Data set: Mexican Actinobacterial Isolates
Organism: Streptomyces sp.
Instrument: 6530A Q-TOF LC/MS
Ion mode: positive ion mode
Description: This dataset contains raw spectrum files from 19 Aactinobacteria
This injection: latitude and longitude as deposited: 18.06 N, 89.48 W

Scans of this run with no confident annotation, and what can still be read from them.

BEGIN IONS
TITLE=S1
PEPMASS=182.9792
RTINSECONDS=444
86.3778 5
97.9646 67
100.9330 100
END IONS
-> Likely inorganic or metal-containing ion. A better scan would help confirm this. (p = 0.78)

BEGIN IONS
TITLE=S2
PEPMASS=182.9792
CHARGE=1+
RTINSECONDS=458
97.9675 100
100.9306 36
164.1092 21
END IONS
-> Likely inorganic or metal-containing ion. A better scan would help confirm this. (p = 0.78)

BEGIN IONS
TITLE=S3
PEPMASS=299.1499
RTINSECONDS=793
55.0524 16 C4H7+
57.0343 58 C3H5O+
57.0687 19 C4H9+
61.0245 53
65.0374 25 C5H5+
67.0554 16 C5H7+
67.0851 4
69.0327 60 C4H5O+
71.0488 36 C4H7O+
73.0287 40 C3H5O2+
81.0381 40
83.0484 100 C5H7O+
83.0831 19
85.0266 12 C4H5O2+
85.0982 7
99.0399 16
105.0657 9
107.0844 69 C8H11+ loss of C7H12O6
111.0405 11
115.0400 26 C5H7O3+ loss of C10H16O3
123.1163 26 C9H15+ loss of C6H8O6
129.0520 39
135.0803 16 C9H11O+ loss of C6H12O5
END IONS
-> C15H23O6+; most likely C15H22O6 as [M+H]+. No structure assigned. (p = 0.81)

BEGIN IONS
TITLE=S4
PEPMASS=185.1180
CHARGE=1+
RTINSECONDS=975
67.0560 77 C5H7+ loss of C5H10O3
81.0688 100 C6H9+ loss of C4H8O3
95.0889 55
END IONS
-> C10H17O3+; most likely C10H16O3 as [M+H]+. No structure assigned. (p = 0.82).
Chance of each structure for C10H16O3 [M+H]+: cyclohexen-1-ylmethyl 2-hydroxypropanoate, CC(O)C(=O)OCC1=CCCCC1: 0.15 | not listed: 0.85

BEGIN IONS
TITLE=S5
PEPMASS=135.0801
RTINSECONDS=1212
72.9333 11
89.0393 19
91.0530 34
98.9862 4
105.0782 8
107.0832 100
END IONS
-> C9H11O+; most likely C9H10O as [M+H]+. No structure assigned.

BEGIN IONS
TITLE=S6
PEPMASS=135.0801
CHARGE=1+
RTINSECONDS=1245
79.0533 3
91.0635 17
105.0688 64 C8H9+ loss of CH2O
107.0866 100 C8H11+ loss of CO
END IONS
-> C9H11O+; most likely C9H10O as [M+H]+. No structure assigned. (p = 0.85).
Chance of each structure for C9H10O [M+H]+: 3,4-Dimethylbenzaldehyde, Cc1ccc(C=O)cc1C: 0.15 | 2,4-Dimethylbenzaldehyde, Cc1ccc(C=O)c(C)c1: 0.07 | 3,5-Dimethylbenzaldehyde, Cc1cc(C)cc(C=O)c1: 0.04 | not listed: 0.74

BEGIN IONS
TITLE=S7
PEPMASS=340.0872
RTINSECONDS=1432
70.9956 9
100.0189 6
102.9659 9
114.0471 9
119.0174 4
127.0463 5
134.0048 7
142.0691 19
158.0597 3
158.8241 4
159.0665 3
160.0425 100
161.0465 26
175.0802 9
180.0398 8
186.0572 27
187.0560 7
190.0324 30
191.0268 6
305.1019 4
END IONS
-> Candidate ion formulas, none certain: C15H18NO6S+, score 0.11.

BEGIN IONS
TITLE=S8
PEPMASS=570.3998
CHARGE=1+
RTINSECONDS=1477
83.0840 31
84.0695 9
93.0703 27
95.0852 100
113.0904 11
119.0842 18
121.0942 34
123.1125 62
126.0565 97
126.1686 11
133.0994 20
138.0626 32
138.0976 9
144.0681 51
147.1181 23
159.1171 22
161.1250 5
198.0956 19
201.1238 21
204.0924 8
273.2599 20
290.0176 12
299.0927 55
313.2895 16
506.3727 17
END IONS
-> Low-mass fragments fit 126.0565 C6H8NO2+, 93.0703 C7H9+, 83.0840 C6H11+.

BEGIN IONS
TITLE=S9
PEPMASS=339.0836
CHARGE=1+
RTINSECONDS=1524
71.0843 8 C5H11+
100.0167 4
104.0542 7 C4H10NS+
109.0830 7
142.0691 10 C7H12NS+ loss of C8H7NO3S
147.1171 14 C11H15+ loss of C4H4N2O3S2
148.0344 5
160.0429 100 C6H10NO2S+ loss of C9H9NOS
160.8456 3
186.0625 17
205.0473 4
279.2013 7
339.0798 6 C15H19N2O3S2+ precursor
END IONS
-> [M+H]+ of C15H18N2O3S2; best candidate, uncertain: Pyochelin Methyl Ester, COC(=O)C1CSC(C2CSC(c3ccccc3O)=N2)N1C. A better scan would help confirm this. (p = 0.53).
Chance of each structure for C15H18N2O3S2 [M+H]+: Pyochelin Methyl Ester, COC(=O)C1CSC(C2CSC(c3ccccc3O)=N2)N1C: 0.53 | Thiazostatin B, CN1C(C2CSC(c3ccccc3O)=N2)SCC1(C)C(=O)O: 0.09 | not listed: 0.38

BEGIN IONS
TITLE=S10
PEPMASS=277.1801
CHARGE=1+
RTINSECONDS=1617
57.0697 24 C4H9+
131.0844 12 C10H11+ loss of C7H14O3
146.0721 6
149.0985 3
159.0731 4
161.0936 51
165.0573 4
175.1081 10
179.1056 8 C11H15O2+ loss of C6H10O
219.1421 6
235.1698 100 C15H23O2+ loss of C2H2O
277.1779 36 C17H25O3+ precursor
END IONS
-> Tentative composition C17H25O3+. A better scan would help confirm this. (p = 0.79)

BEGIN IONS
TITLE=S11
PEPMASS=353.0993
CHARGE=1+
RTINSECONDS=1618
134.0074 10
156.0902 4
160.0419 31 C6H10NO2S+ loss of C10H11NOS
174.0583 100 C7H12NO2S+ loss of C9H9NOS
174.9588 4
180.0503 8 C6H14NOS2+ loss of C10H7NO2
190.0335 11
200.0619 6
200.0986 4
END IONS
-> C16H21N2O3S2+; most likely C16H20N2O3S2 as [M+H]+. No structure assigned. (p = 0.82).
Chance of each structure for C16H20N2O3S2 [M+H]+: CCOC(=O)C1CSC(C2CSC(c3ccccc3O)=N2)N1C: 0.27 | Watasemycin B, CC1SC(c2ccccc2O)=NC1C1SCC(C)(C(=O)O)N1C: 0.09 | COC(=O)C1(C)CSC(C2CSC(c3ccccc3O)=N2)N1C (in silico): 0.07 | not listed: 0.57

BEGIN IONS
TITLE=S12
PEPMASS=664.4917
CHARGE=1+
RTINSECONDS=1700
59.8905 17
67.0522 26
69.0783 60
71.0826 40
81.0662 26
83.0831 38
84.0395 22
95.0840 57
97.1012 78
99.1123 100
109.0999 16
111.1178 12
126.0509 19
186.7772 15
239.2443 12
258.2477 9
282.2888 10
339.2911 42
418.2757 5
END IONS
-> The ion is C35H71NO8P+. Much of the strong signal is not assigned to this ion.

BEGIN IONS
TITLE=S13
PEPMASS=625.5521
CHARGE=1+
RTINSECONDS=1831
70.0618 17
115.0856 100 C5H11N2O+
303.1417 9
352.2851 22 C21H38NO3+
352.3568 4
512.2966 8
END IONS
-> C37H73N2O5+; most likely C37H72N2O5 as [M+H]+. No structure assigned. Likely class: Carboxylic acids and derivatives. (p = 0.98).
Chance of each structure for C37H72N2O5 [M+H]+: CCCCCCCCCCCCCCCC(=O)OC(CCCCCCCCCCCCC)CC(=O)NC(CCCN)C(=O)O: 0.16 | CCCCCCCCCCCCCCCC(=O)OC(CCCCCCCC)CCCCCCC(=O)NC(CCCN)C(=O)O: 0.12 | not listed: 0.72

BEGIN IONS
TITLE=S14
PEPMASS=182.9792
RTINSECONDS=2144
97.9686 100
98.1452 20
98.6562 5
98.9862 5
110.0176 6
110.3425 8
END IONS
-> Likely inorganic or metal-containing ion. A better scan would help confirm this. (p = 0.78)

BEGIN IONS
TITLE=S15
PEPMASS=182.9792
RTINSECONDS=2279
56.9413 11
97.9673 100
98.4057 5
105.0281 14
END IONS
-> Likely inorganic or metal-containing ion. A better scan would help confirm this. (p = 0.78)

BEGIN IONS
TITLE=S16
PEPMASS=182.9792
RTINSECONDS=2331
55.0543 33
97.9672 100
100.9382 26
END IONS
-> Likely inorganic or metal-containing ion. A better scan would help confirm this. (p = 0.77)
